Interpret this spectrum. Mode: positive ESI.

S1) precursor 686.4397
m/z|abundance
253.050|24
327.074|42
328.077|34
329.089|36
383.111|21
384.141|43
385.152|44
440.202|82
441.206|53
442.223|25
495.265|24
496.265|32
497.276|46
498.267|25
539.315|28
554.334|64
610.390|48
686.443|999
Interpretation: Tentative composition C42H63NaO4P+. The selected precursor is its M+1 isotope peak. Eluted at 5.9 min.

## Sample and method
Sample origin: Mus musculus
Acquired on: maXis
Preparation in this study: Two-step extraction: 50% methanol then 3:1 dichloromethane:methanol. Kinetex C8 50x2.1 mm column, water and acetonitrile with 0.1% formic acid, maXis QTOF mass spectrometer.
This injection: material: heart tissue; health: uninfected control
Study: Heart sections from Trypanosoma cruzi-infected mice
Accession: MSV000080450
